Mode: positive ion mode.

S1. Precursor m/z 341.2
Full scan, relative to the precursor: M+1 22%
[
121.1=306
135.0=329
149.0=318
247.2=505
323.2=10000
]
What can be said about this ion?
Best ion formula, uncertain: C23H33O2+. This spectrum alone may not be enough to confirm it. Retention time: 74.2 min. Collision energy 35.

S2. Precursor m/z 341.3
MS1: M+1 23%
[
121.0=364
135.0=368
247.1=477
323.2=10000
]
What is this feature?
Best ion formula, uncertain: C23H33O2+. This spectrum alone may not be enough to confirm it. Retention time: 75.5 min. Collision energy 35.

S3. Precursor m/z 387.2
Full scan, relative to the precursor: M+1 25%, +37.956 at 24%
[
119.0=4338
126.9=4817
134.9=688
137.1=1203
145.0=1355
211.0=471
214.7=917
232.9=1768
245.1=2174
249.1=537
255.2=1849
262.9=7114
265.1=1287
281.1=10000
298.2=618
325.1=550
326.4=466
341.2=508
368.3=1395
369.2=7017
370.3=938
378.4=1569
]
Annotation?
Best ion formula, uncertain: C22H27O6+. This spectrum alone may not be enough to confirm it. Retention time: 74.3 min. Collision energy 35.

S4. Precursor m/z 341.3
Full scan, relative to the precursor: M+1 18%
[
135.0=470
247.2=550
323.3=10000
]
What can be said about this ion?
Best ion formula, uncertain: C23H33O2+. This spectrum alone may not be enough to confirm it. Retention time: 74.6 min. Collision energy 35.

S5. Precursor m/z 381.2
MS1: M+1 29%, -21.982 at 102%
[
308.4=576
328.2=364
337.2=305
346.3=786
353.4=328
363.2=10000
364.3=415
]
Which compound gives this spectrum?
Best ion formula, uncertain: C25H33O3+. This spectrum alone may not be enough to confirm it. Retention time: 74.8 min. Collision energy 35.

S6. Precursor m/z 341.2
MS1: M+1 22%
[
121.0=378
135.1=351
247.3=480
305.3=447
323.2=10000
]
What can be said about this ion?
Best ion formula, uncertain: C23H33O2+. This spectrum alone may not be enough to confirm it. Retention time: 76.0 min. Collision energy 35.

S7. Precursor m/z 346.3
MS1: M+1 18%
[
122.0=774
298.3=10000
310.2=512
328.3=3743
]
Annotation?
Best ion formula, uncertain: C20H44NO3+. This spectrum alone may not be enough to confirm it. Retention time: 74.5 min. Collision energy 35.

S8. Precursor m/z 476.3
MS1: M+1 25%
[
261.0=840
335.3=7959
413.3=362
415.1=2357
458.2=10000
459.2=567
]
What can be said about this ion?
Best ion formula, uncertain: C23H43NO7P+. This spectrum alone may not be enough to confirm it. Retention time: 75.5 min. Collision energy 35.

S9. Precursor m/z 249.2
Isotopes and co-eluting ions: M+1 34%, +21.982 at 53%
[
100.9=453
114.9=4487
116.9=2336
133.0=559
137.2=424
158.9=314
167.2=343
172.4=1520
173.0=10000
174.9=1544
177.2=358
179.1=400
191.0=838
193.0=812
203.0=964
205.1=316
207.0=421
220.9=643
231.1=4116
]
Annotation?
Best ion formula, uncertain: C13H29O4+. This spectrum alone may not be enough to confirm it. Retention time: 75.7 min. Collision energy 35.

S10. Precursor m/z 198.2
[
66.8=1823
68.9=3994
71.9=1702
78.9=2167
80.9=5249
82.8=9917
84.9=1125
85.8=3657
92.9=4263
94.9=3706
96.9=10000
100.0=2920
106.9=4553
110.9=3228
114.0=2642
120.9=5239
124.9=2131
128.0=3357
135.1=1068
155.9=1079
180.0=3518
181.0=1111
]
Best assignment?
Best ion formula, uncertain: C12H24NO+. This spectrum alone may not be enough to confirm it. Retention time: 74.9 min. Collision energy 35.

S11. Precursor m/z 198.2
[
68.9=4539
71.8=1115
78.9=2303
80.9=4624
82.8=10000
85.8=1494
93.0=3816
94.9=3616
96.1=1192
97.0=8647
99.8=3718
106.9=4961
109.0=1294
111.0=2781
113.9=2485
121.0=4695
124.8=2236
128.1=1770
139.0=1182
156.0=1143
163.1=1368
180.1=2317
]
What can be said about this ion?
Best ion formula, uncertain: C12H24NO+. This spectrum alone may not be enough to confirm it. Retention time: 75.6 min. Collision energy 35.

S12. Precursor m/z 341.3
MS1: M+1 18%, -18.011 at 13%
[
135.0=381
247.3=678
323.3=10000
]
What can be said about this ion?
Best ion formula, uncertain: C23H33O2+. This spectrum alone may not be enough to confirm it. Retention time: 75.1 min. Collision energy 35.

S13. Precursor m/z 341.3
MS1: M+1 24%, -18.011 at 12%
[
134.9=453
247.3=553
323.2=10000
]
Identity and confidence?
Best ion formula, uncertain: C23H33O2+. This spectrum alone may not be enough to confirm it. Retention time: 74.6 min. Collision energy 35.

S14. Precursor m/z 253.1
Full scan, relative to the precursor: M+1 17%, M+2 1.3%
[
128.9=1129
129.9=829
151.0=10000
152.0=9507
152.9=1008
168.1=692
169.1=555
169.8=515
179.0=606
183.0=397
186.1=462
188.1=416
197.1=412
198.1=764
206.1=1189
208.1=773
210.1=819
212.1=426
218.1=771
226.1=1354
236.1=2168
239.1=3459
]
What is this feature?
Best ion formula, uncertain: C16H13O3+. This spectrum alone may not be enough to confirm it. Retention time: 74.6 min. Collision energy 35.

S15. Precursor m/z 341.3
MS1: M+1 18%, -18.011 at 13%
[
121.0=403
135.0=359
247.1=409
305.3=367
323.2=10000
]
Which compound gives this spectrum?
Best ion formula, uncertain: C23H33O2+. This spectrum alone may not be enough to confirm it. Retention time: 75.6 min. Collision energy 35.

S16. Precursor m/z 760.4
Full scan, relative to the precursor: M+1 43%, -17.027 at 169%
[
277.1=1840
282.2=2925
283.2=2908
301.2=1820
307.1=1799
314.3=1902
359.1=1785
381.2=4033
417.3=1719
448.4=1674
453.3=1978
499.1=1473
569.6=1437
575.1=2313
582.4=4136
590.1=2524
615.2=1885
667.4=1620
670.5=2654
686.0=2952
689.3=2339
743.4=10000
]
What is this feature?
Best ion formula, uncertain: C38H66NO14+. This spectrum alone may not be enough to confirm it. Retention time: 75.5 min. Collision energy 35.

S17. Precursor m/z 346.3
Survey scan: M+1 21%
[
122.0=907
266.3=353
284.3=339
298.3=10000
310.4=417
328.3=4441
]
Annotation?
Best ion formula, uncertain: C20H44NO3+. This spectrum alone may not be enough to confirm it. Retention time: 74.4 min. Collision energy 35.
Possible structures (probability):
- 0.34 tris(2-hydroxyethyl)-tetradecylazanium, CCCCCCCCCCCCCC[N+](CCO)(CCO)CCO as [M]+
- 0.07 2-[2-(2-hydroxyethoxy)ethyl-tetradecylamino]ethanol, CCCCCCCCCCCCCCN(CCO)CCOCCO as [M+H]+
- 0.59 other

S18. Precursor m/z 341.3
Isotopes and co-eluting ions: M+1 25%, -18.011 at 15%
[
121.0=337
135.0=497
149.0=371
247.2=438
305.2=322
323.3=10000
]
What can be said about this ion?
Best ion formula, uncertain: C23H33O2+. This spectrum alone may not be enough to confirm it. Retention time: 75.0 min. Collision energy 35.

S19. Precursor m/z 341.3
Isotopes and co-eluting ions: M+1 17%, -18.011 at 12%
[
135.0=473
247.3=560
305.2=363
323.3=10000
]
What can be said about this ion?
Best ion formula, uncertain: C23H33O2+. This spectrum alone may not be enough to confirm it. Retention time: 76.1 min. Collision energy 35.

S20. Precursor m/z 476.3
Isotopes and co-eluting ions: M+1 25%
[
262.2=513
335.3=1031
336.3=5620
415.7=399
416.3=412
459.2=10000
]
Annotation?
Best ion formula, uncertain: C23H43NO7P+. This spectrum alone may not be enough to confirm it. Retention time: 75.1 min. Collision energy 35.

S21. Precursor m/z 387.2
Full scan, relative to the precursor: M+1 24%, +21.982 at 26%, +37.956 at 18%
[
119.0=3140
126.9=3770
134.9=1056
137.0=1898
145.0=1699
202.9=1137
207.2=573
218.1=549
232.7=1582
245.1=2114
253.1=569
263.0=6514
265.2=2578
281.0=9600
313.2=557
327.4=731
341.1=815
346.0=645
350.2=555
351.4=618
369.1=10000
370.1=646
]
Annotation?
Best ion formula, uncertain: C22H27O6+. This spectrum alone may not be enough to confirm it. Retention time: 74.3 min. Collision energy 35.

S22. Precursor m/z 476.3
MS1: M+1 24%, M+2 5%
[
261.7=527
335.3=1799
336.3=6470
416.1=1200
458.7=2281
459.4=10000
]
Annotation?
Best ion formula, uncertain: C23H43NO7P+. This spectrum alone may not be enough to confirm it. Retention time: 75.0 min. Collision energy 35.

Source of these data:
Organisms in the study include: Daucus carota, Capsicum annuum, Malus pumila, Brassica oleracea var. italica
Acquired on: LTQ-FT (Thermo Fisher Scientific)
Sample: organism: Capsicum annuum; tissue: fruit; isolate: KDRI2022_SE62_KP008
Study: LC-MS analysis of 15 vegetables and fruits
